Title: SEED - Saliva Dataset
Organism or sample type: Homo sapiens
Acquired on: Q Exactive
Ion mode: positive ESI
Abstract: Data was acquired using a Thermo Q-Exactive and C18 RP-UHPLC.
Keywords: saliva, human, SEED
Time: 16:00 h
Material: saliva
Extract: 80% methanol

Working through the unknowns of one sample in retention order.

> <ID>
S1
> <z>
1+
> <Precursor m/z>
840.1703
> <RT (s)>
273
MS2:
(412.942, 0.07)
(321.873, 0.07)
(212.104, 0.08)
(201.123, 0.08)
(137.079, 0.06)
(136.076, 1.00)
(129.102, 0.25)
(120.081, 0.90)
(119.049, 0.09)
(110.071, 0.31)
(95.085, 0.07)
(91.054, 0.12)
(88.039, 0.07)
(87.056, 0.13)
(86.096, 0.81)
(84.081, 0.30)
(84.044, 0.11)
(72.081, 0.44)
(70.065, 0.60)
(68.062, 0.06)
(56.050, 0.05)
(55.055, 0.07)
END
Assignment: By mass alone: 136.076 C8H10NO+, 120.081 C8H10N+, 110.071 C5H8N3+, 95.085 C7H11+, 91.054 C7H7+, 88.039 C3H6NO2+, 87.056 C3H7N2O+, 86.096 C5H12N+, 84.081 C5H10N+, 84.044 C4H6NO+, 72.081 C4H10N+, 70.065 C4H8N+, 56.050 C3H6N+, 55.055 C4H7+. Often a marker: 136.076 (tyrosine immonium), 120.081 (phenylalanine immonium), 110.071 (histidine immonium); isomers are possible.

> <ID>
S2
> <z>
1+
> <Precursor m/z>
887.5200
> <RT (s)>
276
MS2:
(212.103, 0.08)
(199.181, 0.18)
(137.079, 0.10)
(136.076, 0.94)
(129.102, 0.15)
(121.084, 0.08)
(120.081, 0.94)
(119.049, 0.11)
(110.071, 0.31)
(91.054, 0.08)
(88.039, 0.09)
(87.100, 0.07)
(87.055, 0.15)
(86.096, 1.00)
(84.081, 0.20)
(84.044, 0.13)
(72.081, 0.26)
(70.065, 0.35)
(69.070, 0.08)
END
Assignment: By mass alone: 136.076 C8H10NO+, 129.102 C6H13N2O+, 120.081 C8H10N+, 110.071 C5H8N3+, 91.054 C7H7+, 88.039 C3H6NO2+, 87.055 C3H7N2O+, 86.096 C5H12N+, 84.081 C5H10N+, 84.044 C4H6NO+, 72.081 C4H10N+, 70.065 C4H8N+, 69.070 C5H9+. Often a marker: 136.076 (tyrosine immonium), 120.081 (phenylalanine immonium), 110.071 (histidine immonium); isomers are possible.

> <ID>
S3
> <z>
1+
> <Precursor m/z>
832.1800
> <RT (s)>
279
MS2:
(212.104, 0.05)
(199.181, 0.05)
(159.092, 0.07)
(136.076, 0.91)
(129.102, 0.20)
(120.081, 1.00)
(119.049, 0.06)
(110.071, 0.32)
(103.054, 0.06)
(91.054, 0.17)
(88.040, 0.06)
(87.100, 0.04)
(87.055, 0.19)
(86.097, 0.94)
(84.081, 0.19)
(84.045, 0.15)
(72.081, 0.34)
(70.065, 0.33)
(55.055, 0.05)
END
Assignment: By mass alone: 159.092 C10H11N2+, 136.076 C8H10NO+, 129.102 C6H13N2O+, 120.081 C8H10N+, 110.071 C5H8N3+, 103.054 C8H7+, 91.054 C7H7+, 88.040 C3H6NO2+, 87.055 C3H7N2O+, 86.097 C5H12N+, 84.081 C5H10N+, 84.045 C4H6NO+, 72.081 C4H10N+, 70.065 C4H8N+. Often a marker: 136.076 (tyrosine immonium), 120.081 (phenylalanine immonium), 110.071 (histidine immonium); isomers are possible.

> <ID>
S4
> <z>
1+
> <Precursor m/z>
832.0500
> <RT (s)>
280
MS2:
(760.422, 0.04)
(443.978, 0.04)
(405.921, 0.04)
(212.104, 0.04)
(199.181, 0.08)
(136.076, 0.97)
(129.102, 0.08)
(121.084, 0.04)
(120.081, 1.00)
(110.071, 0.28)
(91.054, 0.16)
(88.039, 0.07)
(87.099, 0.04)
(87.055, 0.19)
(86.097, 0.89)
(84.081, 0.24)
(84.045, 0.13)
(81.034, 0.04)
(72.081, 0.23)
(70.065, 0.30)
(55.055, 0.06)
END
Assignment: By mass alone: 136.076 C8H10NO+, 129.102 C6H13N2O+, 120.081 C8H10N+, 110.071 C5H8N3+, 91.054 C7H7+, 88.039 C3H6NO2+, 87.055 C3H7N2O+, 86.097 C5H12N+, 84.081 C5H10N+, 84.045 C4H6NO+, 72.081 C4H10N+, 70.065 C4H8N+, 55.055 C4H7+. Often a marker: 136.076 (tyrosine immonium), 120.081 (phenylalanine immonium), 110.071 (histidine immonium); isomers are possible.

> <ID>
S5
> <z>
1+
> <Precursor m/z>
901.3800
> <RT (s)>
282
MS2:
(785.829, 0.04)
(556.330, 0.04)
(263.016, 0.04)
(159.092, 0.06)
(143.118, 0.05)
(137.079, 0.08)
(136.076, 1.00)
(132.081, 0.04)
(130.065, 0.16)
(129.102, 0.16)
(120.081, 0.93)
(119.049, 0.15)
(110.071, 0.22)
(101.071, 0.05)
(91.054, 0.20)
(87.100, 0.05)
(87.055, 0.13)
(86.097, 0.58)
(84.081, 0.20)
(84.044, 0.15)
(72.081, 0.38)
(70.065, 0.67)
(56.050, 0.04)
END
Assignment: By mass alone: 159.092 C10H11N2+, 136.076 C8H10NO+, 130.065 C9H8N+, 129.102 C6H13N2O+, 120.081 C8H10N+, 110.071 C5H8N3+, 91.054 C7H7+, 87.055 C3H7N2O+, 86.097 C5H12N+, 84.081 C5H10N+, 84.044 C4H6NO+, 72.081 C4H10N+, 70.065 C4H8N+. Often a marker: 136.076 (tyrosine immonium), 130.065 (indole methylene), 120.081 (phenylalanine immonium); isomers are possible.

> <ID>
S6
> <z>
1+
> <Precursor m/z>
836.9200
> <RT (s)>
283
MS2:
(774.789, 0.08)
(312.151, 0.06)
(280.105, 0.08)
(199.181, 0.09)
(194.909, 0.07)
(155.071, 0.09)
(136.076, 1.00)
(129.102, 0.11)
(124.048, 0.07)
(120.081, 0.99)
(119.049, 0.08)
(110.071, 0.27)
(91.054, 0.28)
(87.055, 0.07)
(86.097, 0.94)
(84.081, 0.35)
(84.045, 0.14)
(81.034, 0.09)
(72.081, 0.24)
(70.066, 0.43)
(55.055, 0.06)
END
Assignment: By mass alone: 155.071 C8H11O3+, 136.076 C8H10NO+, 129.102 C6H13N2O+, 120.081 C8H10N+, 110.071 C5H8N3+, 91.054 C7H7+, 87.055 C3H7N2O+, 86.097 C5H12N+, 84.081 C5H10N+, 84.045 C4H6NO+, 81.034 C5H5O+, 72.081 C4H10N+, 70.066 C4H8N+, 55.055 C4H7+. Often a marker: 136.076 (tyrosine immonium), 120.081 (phenylalanine immonium), 110.071 (histidine immonium); isomers are possible.

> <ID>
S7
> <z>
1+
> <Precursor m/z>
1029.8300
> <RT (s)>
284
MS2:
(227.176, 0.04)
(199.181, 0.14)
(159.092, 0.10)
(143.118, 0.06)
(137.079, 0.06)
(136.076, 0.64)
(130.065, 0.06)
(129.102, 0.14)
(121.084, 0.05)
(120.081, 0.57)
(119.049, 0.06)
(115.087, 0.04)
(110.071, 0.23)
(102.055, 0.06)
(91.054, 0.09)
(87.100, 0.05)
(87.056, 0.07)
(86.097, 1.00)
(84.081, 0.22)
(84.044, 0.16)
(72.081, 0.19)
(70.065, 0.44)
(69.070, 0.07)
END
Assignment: By mass alone: 159.092 C10H11N2+, 143.118 C7H15N2O+, 136.076 C8H10NO+, 130.065 C9H8N+, 129.102 C6H13N2O+, 120.081 C8H10N+, 110.071 C5H8N3+, 102.055 C4H8NO2+, 91.054 C7H7+, 87.056 C3H7N2O+, 86.097 C5H12N+, 84.081 C5H10N+, 84.044 C4H6NO+, 72.081 C4H10N+, 70.065 C4H8N+, 69.070 C5H9+. Often a marker: 136.076 (tyrosine immonium), 120.081 (phenylalanine immonium), 110.071 (histidine immonium); isomers are possible.

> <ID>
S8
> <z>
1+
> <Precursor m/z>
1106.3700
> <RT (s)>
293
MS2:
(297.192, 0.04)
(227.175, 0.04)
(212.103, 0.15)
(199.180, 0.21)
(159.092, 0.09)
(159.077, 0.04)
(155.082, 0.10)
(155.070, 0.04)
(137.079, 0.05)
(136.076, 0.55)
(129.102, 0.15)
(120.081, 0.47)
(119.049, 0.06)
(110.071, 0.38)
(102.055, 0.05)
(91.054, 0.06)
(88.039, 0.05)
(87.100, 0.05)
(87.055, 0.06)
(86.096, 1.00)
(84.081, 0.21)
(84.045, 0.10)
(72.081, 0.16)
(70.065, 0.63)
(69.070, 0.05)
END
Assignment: By mass alone: 159.092 C10H11N2+, 155.082 C7H11N2O2+, 136.076 C8H10NO+, 129.102 C6H13N2O+, 120.081 C8H10N+, 110.071 C5H8N3+, 102.055 C4H8NO2+, 91.054 C7H7+, 88.039 C3H6NO2+, 87.055 C3H7N2O+, 86.096 C5H12N+, 84.081 C5H10N+, 84.045 C4H6NO+, 72.081 C4H10N+, 70.065 C4H8N+. Often a marker: 136.076 (tyrosine immonium), 120.081 (phenylalanine immonium), 110.071 (histidine immonium); isomers are possible.

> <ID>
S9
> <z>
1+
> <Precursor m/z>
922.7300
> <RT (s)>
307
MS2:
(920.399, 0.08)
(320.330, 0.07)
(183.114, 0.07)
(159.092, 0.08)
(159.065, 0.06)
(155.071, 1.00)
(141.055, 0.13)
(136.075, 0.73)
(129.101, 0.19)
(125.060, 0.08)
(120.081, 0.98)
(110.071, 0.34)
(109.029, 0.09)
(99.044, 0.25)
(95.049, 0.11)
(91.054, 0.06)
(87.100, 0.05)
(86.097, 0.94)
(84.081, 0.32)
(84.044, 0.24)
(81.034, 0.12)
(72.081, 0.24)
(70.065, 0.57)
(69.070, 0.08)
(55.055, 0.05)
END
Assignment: By mass alone: 159.092 C10H11N2+, 155.071 C8H11O3+, 141.055 C7H9O3+, 125.060 C7H9O2+, 120.081 C8H10N+, 110.071 C5H8N3+, 109.029 C6H5O2+, 99.044 C5H7O2+, 95.049 C6H7O+, 91.054 C7H7+, 86.097 C5H12N+, 84.081 C5H10N+, 84.044 C4H6NO+, 81.034 C5H5O+, 72.081 C4H10N+, 70.065 C4H8N+, 69.070 C5H9+, 55.055 C4H7+. Often a marker: 120.081 (phenylalanine immonium), 110.071 (histidine immonium), 86.097 (leucine or isoleucine immonium); isomers are possible.

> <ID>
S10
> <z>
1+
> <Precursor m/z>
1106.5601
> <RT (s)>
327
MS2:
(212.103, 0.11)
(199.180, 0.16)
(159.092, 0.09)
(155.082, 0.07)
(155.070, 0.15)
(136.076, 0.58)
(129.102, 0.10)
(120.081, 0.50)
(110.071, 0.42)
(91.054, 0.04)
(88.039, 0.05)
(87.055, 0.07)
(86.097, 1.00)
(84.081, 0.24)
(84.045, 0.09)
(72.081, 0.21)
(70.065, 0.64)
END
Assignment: By mass alone: 159.092 C10H11N2+, 155.070 C8H11O3+, 136.076 C8H10NO+, 129.102 C6H13N2O+, 120.081 C8H10N+, 110.071 C5H8N3+, 87.055 C3H7N2O+, 86.097 C5H12N+, 84.081 C5H10N+, 84.045 C4H6NO+, 72.081 C4H10N+, 70.065 C4H8N+. Often a marker: 136.076 (tyrosine immonium), 120.081 (phenylalanine immonium), 110.071 (histidine immonium); isomers are possible.

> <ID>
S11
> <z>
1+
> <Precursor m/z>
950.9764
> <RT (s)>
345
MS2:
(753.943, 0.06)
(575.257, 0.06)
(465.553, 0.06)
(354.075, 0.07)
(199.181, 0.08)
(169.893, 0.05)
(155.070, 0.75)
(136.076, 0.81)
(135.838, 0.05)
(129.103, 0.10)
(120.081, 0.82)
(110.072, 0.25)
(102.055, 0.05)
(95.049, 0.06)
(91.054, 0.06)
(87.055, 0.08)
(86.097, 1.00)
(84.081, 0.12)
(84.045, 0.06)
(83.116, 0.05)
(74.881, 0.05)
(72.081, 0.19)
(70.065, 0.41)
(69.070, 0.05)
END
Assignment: By mass alone: 155.070 C8H11O3+, 136.076 C8H10NO+, 129.103 C6H13N2O+, 120.081 C8H10N+, 102.055 C4H8NO2+, 95.049 C6H7O+, 91.054 C7H7+, 87.055 C3H7N2O+, 86.097 C5H12N+, 84.081 C5H10N+, 84.045 C4H6NO+, 72.081 C4H10N+, 70.065 C4H8N+, 69.070 C5H9+. Often a marker: 136.076 (tyrosine immonium), 120.081 (phenylalanine immonium), 86.097 (leucine or isoleucine immonium); isomers are possible.
